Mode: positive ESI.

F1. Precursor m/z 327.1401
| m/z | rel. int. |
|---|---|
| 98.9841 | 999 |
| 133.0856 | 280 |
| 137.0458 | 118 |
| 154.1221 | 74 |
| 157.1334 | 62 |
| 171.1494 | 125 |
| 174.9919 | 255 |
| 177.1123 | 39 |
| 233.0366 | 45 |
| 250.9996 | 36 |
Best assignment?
Tentative composition C14H24NaO7+. The call may need more than this one scan. RT 2.8 min.
Annotated peaks: m/z 133.0856 C6H13O3+

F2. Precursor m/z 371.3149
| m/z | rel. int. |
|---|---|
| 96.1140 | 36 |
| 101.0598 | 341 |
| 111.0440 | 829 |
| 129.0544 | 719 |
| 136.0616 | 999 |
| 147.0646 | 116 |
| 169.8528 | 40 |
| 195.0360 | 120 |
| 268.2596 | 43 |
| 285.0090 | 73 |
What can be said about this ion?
Tentative composition C22H43O4+. A better scan would help confirm this. RT 2.7 min.
Annotated peaks: m/z 147.0646 C6H11O4+; m/z 129.0544 C6H9O3+; m/z 111.0440 C6H7O2+; m/z 101.0598 C5H9O2+

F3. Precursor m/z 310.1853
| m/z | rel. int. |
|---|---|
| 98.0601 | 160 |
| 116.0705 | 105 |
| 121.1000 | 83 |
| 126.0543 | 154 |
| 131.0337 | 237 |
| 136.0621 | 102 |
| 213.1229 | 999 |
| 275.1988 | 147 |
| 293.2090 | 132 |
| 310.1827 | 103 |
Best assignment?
Fragments with one fitting formula: 116.0705 C5H10NO2+, 98.0601 C5H8NO+. RT 3.0 min.

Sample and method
Organism: Mus musculus
Acquired on: LTQ Orbitrap Velos
Material: brain cortex
Strain: C57BL/6J
Method: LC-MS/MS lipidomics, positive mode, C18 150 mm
Treatment: West Nile virus E218A mutant
Extract: MPLEx chloroform/methanol, lipid phase
Time: 2 days
Title: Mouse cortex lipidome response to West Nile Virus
Tags: omics, lipidomics, WNV
Accession: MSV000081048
